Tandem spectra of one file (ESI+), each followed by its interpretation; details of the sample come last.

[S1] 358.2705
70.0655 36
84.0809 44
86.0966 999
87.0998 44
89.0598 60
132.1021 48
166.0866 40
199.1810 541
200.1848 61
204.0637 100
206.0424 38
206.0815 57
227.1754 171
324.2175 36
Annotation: Likely formula C18H35N3O4 ([M+H]+, ion C18H36N3O4+). Confidence 0.94. Observed at 175 s.
Possible structures for C18H35N3O4 [M+H]+ (probability): Leu-leu-leu, CC(C)CC(N)C(=O)NC(CC(C)C)C(=O)NC(CC(C)C)C(=O)O, p=0.15 | Ile-Ile-Ile, CCC(C)C(N)C(=O)NC(C(=O)NC(C(=O)O)C(C)CC)C(C)CC, p=0.04 | not listed, p=0.81
Peaks: 84.0809 C5H10N+ | 86.0966 C5H12N+ | 132.1021 C6H14NO2+ | 166.0866 C9H12NO2+ | 199.1810 C11H23N2O+ | 227.1754 C12H23N2O2+

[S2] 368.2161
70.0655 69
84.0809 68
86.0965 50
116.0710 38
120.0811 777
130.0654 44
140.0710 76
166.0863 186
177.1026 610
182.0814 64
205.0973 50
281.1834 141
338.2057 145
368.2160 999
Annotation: Best ion formula, uncertain: C16H31N3NaO5+. This scan alone may not settle the call. Confidence 0.70. Observed at 176 s.
Peaks: 70.0655 C4H8N+ | 84.0809 C5H10N+ | 86.0965 C5H12N+ | 116.0710 C5H10NO2+ | 120.0811 C8H10N+ | 130.0654 C9H8N+ | 140.0710 C7H10NO2+ | 166.0863 C9H12NO2+ | 177.1026 C10H13N2O+ | 182.0814 C9H12NO3+ | 281.1834 C13H26N2NaO3+ loss of C3H5NO2 | 338.2057 C15H29N3NaO4+ loss of CH2O | 368.2160 C16H31N3NaO5+ (precursor)

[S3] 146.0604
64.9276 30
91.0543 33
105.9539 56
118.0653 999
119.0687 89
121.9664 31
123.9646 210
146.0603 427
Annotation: The ion is C9H8NO+. This scan alone may not settle the call. Confidence 0.92. Observed at 177 s.
Peaks: 118.0653 C8H8N+ loss of CO | 146.0603 C9H8NO+ (precursor)

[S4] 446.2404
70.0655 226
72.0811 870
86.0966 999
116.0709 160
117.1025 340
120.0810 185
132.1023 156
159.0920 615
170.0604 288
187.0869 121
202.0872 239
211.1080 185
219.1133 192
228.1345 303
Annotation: Best ion formula, uncertain: C22H32N5O5+. Confidence 0.62. Observed at 177 s.
Peaks: 70.0655 C4H8N+ | 72.0811 C4H10N+ | 86.0966 C5H12N+ | 116.0709 C5H10NO2+ | 117.1025 C5H13N2O+ | 120.0810 C8H10N+ | 132.1023 C6H14NO2+ | 159.0920 C10H11N2+ | 170.0604 C11H8NO+ | 187.0869 C11H11N2O+ | 202.0872 C12H12NO2+ | 211.1080 C10H15N2O3+ | 219.1133 C12H15N2O2+ | 228.1345 C10H18N3O3+

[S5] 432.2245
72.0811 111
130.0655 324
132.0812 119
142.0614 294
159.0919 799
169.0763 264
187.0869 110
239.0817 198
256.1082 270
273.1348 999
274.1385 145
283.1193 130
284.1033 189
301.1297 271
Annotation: [M+H]+ of C21H29N5O5; a weak lead is CC(C)CC(NC(=O)C(Cc1c[nH]c2ccccc12)NC(=O)C(N)CC(N)=O)C(=O)O or something close to it. Class: Polypeptides. Confidence 0.51. Observed at 178 s.
Peaks: 72.0811 C4H10N+ | 130.0655 C9H8N+ | 132.0812 C9H10N+ | 142.0614 C5H8N3O2+ | 159.0919 C10H11N2+ | 169.0763 C11H9N2+ | 187.0869 C11H11N2O+ | 239.0817 C14H11N2O2+ | 256.1082 C14H14N3O2+ | 273.1348 C14H17N4O2+ | 283.1193 C15H15N4O2+ | 284.1033 C15H14N3O3+ | 301.1297 C15H17N4O3+

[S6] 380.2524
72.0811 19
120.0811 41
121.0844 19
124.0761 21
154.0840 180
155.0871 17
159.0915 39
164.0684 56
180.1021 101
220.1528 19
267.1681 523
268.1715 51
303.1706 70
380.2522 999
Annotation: Likely formula C18H35N3O4 ([M+Na]+, ion C18H35N3NaO4+). This scan alone may not settle the call. Confidence 0.85. Observed at 178 s.
Peaks: 120.0811 C8H10N+ | 154.0840 C6H13NNaO2+ | 159.0915 C10H11N2+ | 164.0684 C7H11NNaO2+ | 180.1021 C10H14NO2+ | 267.1681 C12H24N2NaO3+ | 380.2522 C18H35N3NaO4+ (precursor)

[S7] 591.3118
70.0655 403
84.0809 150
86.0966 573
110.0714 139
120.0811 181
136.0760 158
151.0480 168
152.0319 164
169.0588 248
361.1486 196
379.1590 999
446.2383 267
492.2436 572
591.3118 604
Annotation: Likely formula C26H44N6O8 ([M+Na]+, ion C26H44N6NaO8+). Another ion of the same compound would help confirm this. Confidence 0.84. Observed at 179 s.
Peaks: 70.0655 C4H8N+ | 84.0809 C5H10N+ | 86.0966 C5H12N+ | 110.0714 C5H8N3+ | 120.0811 C8H10N+ | 136.0760 C8H10NO+ | 151.0480 C5H8N2NaO2+ | 152.0319 C5H7NNaO3+ | 169.0588 C5H10N2NaO3+ | 446.2383 C20H33N5NaO5+ | 492.2436 C21H35N5NaO7+ loss of C5H9NO | 591.3118 C26H44N6NaO8+ (precursor)

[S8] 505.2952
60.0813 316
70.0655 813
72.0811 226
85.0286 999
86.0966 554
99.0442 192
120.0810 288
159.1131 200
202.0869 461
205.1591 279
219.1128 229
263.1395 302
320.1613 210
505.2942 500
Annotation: Fragments with one fitting formula: 159.1131 C7H15N2O2+, 120.0810 C8H10N+, 99.0442 C5H7O2+, 86.0966 C5H12N+, 85.0286 C4H5O2+, 72.0811 C4H10N+, 70.0655 C4H8N+, 60.0813 C3H10N+. Commonly read as 120.0810 (phenylalanine immonium), 86.0966 (leucine or isoleucine immonium), 85.0286 (the acylcarnitine marker), though other structures fit. No confident formula. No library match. Observed at 180 s.

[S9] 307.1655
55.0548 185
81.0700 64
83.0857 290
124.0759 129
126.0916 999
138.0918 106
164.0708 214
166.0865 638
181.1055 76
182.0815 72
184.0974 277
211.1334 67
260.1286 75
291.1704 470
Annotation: Best ion formula, uncertain: C16H23N2O4+. This scan alone may not settle the call. Confidence 0.83. Observed at 181 s.
Peaks: 55.0548 C4H7+ | 81.0700 C6H9+ | 83.0857 C6H11+ | 124.0759 C7H10NO+ | 126.0916 C7H12NO+ | 138.0918 C8H12NO+ | 164.0708 C9H10NO2+ | 166.0865 C9H12NO2+ | 182.0815 C9H12NO3+ | 184.0974 C9H14NO3+ | 211.1334 C12H19O3+ loss of C4H4N2O | 260.1286 C15H18NO3+ loss of CH5NO

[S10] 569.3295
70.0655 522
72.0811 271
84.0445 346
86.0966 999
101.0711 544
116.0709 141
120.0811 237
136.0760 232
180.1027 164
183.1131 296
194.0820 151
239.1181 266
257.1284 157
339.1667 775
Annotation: Likely formula C26H44N6O8 ([M+H]+, ion C26H45N6O8+). This scan alone may not settle the call. Confidence 0.88. Observed at 181 s.
Peaks: 70.0655 C4H8N+ | 72.0811 C4H10N+ | 84.0445 C4H6NO+ | 86.0966 C5H12N+ | 101.0711 C4H9N2O+ | 116.0709 C5H10NO2+ | 120.0811 C8H10N+ | 136.0760 C8H10NO+ | 180.1027 C10H14NO2+ | 183.1131 C9H15N2O2+ | 194.0820 C10H12NO3+ | 239.1181 C15H15N2O+ | 257.1284 C15H17N2O2+ | 339.1667 C15H23N4O5+

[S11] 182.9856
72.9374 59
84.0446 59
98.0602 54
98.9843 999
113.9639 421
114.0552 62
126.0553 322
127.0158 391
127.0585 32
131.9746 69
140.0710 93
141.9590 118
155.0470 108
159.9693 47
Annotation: Likely inorganic or metal-containing ion. Confidence 0.80. Observed at 182 s.

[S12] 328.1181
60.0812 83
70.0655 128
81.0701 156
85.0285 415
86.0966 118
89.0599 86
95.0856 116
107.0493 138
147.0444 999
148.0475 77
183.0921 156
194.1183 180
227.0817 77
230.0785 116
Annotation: Best ion formula, uncertain: C18H18NO5+. Confidence 0.55. Observed at 183 s.
Peaks: 60.0812 C3H10N+ | 70.0655 C4H8N+ | 81.0701 C6H9+ | 85.0285 C4H5O2+ | 95.0856 C7H11+ | 107.0493 C7H7O+ | 147.0444 C9H7O2+

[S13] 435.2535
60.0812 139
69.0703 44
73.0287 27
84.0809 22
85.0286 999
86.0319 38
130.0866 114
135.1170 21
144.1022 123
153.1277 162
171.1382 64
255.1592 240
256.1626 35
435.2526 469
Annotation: Fragments with one fitting formula: 171.1382 C10H19O2+, 153.1277 C10H17O+, 144.1022 C7H14NO2+, 130.0866 C6H12NO2+, 85.0286 C4H5O2+, 60.0812 C3H10N+. Commonly read as 85.0286 (the acylcarnitine marker), though other structures fit. Tentative formulas, best first: C20H39N2O6S+ (score 0.16, explains 90%). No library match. Observed at 184 s.

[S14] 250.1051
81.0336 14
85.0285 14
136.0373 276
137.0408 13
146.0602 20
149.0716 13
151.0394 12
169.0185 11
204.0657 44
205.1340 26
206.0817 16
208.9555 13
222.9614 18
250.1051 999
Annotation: Best ion formula, uncertain: C11H17NNaO4+. Confidence 0.75. Observed at 185 s.
Peaks: 81.0336 C5H5O+ | 85.0285 C4H5O2+ | 136.0373 C5H7NNaO2+ | 146.0602 C9H8NO+ | 151.0394 C8H7O3+ loss of C3H10NNaO | 250.1051 C11H17NNaO4+ (precursor)

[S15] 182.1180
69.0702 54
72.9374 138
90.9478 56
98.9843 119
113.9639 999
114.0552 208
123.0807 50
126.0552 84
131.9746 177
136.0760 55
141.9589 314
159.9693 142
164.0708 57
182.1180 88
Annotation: The ion is C10H16NO2+. May be an in-source fragment. Some main peaks are unassigned, so the spectrum may be mixed. Observed at 185 s.

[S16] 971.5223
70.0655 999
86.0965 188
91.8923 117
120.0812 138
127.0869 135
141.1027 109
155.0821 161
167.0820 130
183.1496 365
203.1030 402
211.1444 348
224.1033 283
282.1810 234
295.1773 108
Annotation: Fragments with one fitting formula: 167.0820 C8H11N2O2+, 155.0821 C7H11N2O2+, 141.1027 C7H13N2O+, 127.0869 C6H11N2O+, 120.0812 C8H10N+, 86.0965 C5H12N+, 70.0655 C4H8N+. Commonly read as 86.0965 (leucine or isoleucine immonium), 70.0655 (proline immonium), though other structures fit. No confident formula. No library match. Observed at 186 s.

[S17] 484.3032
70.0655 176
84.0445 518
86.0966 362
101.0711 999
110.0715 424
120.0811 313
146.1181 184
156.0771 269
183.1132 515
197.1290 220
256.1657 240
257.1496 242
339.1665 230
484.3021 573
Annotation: Likely formula C24H41N3O7 ([M+H]+, ion C24H42N3O7+). This scan alone may not settle the call. Confidence 0.76. Observed at 186 s.
Peaks: 70.0655 C4H8N+ | 84.0445 C4H6NO+ | 86.0966 C5H12N+ | 101.0711 C4H9N2O+ | 110.0715 C5H8N3+ | 120.0811 C8H10N+ | 146.1181 C7H16NO2+ | 156.0771 C6H10N3O2+ | 183.1132 C9H15N2O2+ | 197.1290 C10H17N2O2+ | 256.1657 C12H22N3O3+ | 257.1496 C12H21N2O4+ | 484.3021 C24H42N3O7+ (precursor)

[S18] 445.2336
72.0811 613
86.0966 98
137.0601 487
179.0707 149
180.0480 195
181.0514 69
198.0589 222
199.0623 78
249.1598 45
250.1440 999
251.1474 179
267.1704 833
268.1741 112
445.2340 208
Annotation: Tentatively JBIR-94, COc1cc(CCC(=O)NCCCCNC(=O)CCc2ccc(O)c(OC)c2)ccc1O (C24H32N2O6, [M+H]+). Confidence 0.67. Observed at 187 s.
Possible structures for C24H32N2O6 [M+H]+ (probability): JBIR-94, COc1cc(CCC(=O)NCCCCNC(=O)CCc2ccc(O)c(OC)c2)ccc1O, p=0.67 | not listed, p=0.33
Peaks: 72.0811 C4H10N+ | 86.0966 C5H12N+ | 137.0601 C8H9O2+ | 179.0707 C10H11O3+ | 249.1598 C14H21N2O2+ | 250.1440 C14H20NO3+ | 267.1704 C14H23N2O3+ | 445.2340 C24H33N2O6+ (precursor)

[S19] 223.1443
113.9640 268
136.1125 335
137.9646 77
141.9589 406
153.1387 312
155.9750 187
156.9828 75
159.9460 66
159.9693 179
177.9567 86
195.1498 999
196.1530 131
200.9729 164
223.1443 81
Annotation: Best ion formula, uncertain: C12H19N2O2+. Confidence 0.75. Observed at 187 s.
Peaks: 136.1125 C9H14N+ loss of C3H5NO2 | 153.1387 C9H17N2+ loss of C3H2O2 | 195.1498 C11H19N2O+ loss of CO | 223.1443 C12H19N2O2+ (precursor)

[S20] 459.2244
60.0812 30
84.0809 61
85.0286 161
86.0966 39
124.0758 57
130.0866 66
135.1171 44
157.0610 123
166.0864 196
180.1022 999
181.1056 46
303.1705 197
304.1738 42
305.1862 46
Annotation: Fragments with one fitting formula: 157.0610 C6H9N2O3+, 130.0866 C6H12NO2+, 124.0758 C7H10NO+, 85.0286 C4H5O2+, 84.0809 C5H10N+. Commonly read as 85.0286 (the acylcarnitine marker), though other structures fit. Tentative formulas, best first: C23H31N4O6+ (score 0.50, explains 97%). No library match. Observed at 188 s.

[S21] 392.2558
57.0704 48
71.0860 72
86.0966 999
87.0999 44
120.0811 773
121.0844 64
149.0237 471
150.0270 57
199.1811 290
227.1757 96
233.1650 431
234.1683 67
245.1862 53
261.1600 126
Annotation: [M+H]+ of C21H33N3O4; a weak lead is Leu-Phe-Ile, CCC(C)C(NC(=O)C(Cc1ccccc1)NC(=O)C(N)CC(C)C)C(=O)O or something close to it. Confidence 0.53. Observed at 189 s.
Possible structures for C21H33N3O4 [M+H]+ (probability): Ile-Phe-Ile, CCC(C)C(N)C(=O)NC(Cc1ccccc1)C(=O)NC(C(=O)O)C(C)CC, p=0.09 | Leu-Phe-Ile, CCC(C)C(NC(=O)C(Cc1ccccc1)NC(=O)C(N)CC(C)C)C(=O)O, p=0.07 | Leu-Phe-Leu, CC(C)CC(N)C(=O)NC(Cc1ccccc1)C(=O)NC(CC(C)C)C(=O)O, p=0.05 | Ile-Phe-Leu, CCC(C)C(N)C(=O)NC(Cc1ccccc1)C(=O)NC(CC(C)C)C(=O)O, p=0.03 | not listed, p=0.76
Peaks: 57.0704 C4H9+ | 71.0860 C5H11+ | 86.0966 C5H12N+ | 120.0811 C8H10N+ | 149.0237 C8H5O3+ | 199.1811 C11H23N2O+ | 227.1757 C12H23N2O2+ | 233.1650 C14H21N2O+ | 245.1862 C12H25N2O3+ | 261.1600 C15H21N2O2+

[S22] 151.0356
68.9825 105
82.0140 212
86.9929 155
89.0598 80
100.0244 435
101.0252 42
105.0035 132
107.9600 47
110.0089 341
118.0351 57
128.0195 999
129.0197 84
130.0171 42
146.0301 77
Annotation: Likely magnesium adduct ion: MgC5H7N2O2+. Confidence 0.79. Observed at 189 s.

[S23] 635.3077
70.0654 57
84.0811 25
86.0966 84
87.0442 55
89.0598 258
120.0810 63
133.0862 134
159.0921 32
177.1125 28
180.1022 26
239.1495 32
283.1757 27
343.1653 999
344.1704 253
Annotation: Fragments with one fitting formula: 133.0862 C6H13O3+, 120.0810 C8H10N+, 89.0598 C4H9O2+, 87.0442 C4H7O2+, 86.0966 C5H12N+, 70.0654 C4H8N+. Commonly read as 89.0598 (polyethylene glycol unit), though other structures fit. No confident formula. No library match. Observed at 190 s.

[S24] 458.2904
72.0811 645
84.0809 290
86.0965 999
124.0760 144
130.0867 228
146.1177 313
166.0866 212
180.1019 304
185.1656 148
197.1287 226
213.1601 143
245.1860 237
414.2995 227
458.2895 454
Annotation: Best ion formula, uncertain: C27H40NO5+. Confidence 0.84. Observed at 191 s.
Peaks: 72.0811 C4H10N+ | 84.0809 C5H10N+ | 86.0965 C5H12N+ | 124.0760 C7H10NO+ | 130.0867 C6H12NO2+ | 146.1177 C7H16NO2+ | 166.0866 C9H12NO2+ | 180.1019 C10H14NO2+ | 414.2995 C26H40NO3+ loss of CO2 | 458.2895 C27H40NO5+ (precursor)

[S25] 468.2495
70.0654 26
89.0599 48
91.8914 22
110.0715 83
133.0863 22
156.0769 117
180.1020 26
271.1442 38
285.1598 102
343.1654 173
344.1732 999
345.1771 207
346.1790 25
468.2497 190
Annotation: Tentative formulas, best first: C26H34N3O5+ (score 0.53, explains 82%). The first would be C26H33N3O5 as [M+H]+. Assuming C26H34N3O5+: fragment formulas: 343.1654 C19H23N2O4+, 285.1598 C17H21N2O2+, 156.0769 C6H10N3O2+, 110.0715 C5H8N3+. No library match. Observed at 192 s.

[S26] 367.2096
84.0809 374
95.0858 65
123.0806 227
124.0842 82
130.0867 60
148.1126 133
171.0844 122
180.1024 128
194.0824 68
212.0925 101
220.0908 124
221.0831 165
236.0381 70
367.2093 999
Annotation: Fragments with one fitting formula: 148.1126 C10H14N+, 130.0867 C6H12NO2+, 123.0806 C8H11O+, 95.0858 C7H11+, 84.0809 C5H10N+. Commonly read as 84.0809 (lysine or pipecolate immonium), though other structures fit. No confident formula. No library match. Observed at 192 s.

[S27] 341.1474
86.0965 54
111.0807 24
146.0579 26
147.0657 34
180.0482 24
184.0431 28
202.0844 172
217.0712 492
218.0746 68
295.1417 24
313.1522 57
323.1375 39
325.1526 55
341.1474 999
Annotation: Likely formula C17H22N2O4 ([M+Na]+, ion C17H22N2NaO4+). Another ion of the same compound would help confirm this. Confidence 0.89. Observed at 193 s.
Peaks: 86.0965 C5H12N+ | 111.0807 C7H11O+ | 146.0579 C7H9NNaO+ | 147.0657 C6H11O4+ | 202.0844 C10H13NNaO2+ | 217.0712 C10H12NNaO3+• | 295.1417 C16H20N2NaO2+ loss of CH2O2 | 313.1522 C16H22N2NaO3+ loss of CO | 323.1375 C17H20N2NaO3+ loss of H2O | 341.1474 C17H22N2NaO4+ (precursor)

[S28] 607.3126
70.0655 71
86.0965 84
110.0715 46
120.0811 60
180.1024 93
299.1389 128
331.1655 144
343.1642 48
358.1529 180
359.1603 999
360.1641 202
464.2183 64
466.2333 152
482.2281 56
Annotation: Likely formula C33H42N4O7 ([M+H]+, ion C33H43N4O7+). Confidence 0.76. Observed at 194 s.
Peaks: 70.0655 C4H8N+ | 86.0965 C5H12N+ | 110.0715 C5H8N3+ | 120.0811 C8H10N+ | 180.1024 C10H14NO2+ | 299.1389 C17H19N2O3+ | 331.1655 C18H23N2O4+ | 358.1529 C19H22N2O5+• | 359.1603 C19H23N2O5+ | 464.2183 C26H30N3O5+ | 466.2333 C26H32N3O5+ | 482.2281 C26H32N3O6+

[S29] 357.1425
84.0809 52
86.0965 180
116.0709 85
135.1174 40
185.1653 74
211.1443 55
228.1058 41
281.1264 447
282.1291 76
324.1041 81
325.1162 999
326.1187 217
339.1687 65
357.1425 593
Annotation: Likely formula C17H22N2O5 ([M+Na]+, ion C17H22N2NaO5+). Confidence 0.75. Observed at 195 s.
Peaks: 84.0809 C5H10N+ | 86.0965 C5H12N+ | 116.0709 C5H10NO2+ | 135.1174 C10H15+ | 211.1443 C11H19N2O2+ | 281.1264 C15H18N2NaO2+ loss of C2H4O3 | 325.1162 C16H18N2NaO4+ loss of CH4O | 357.1425 C17H22N2NaO5+ (precursor)

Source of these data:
Sample origin: Homo sapiens
Instrument: Q Exactive
Study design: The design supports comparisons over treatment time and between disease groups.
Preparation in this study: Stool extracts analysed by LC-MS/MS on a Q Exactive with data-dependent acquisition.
Clinical group: inflammatory bowel disease
Material: feces
Time: week 2
Data set: Untargeted Metabolomics Samples UCSD
Tags: untargeted metabolomics, LCMS
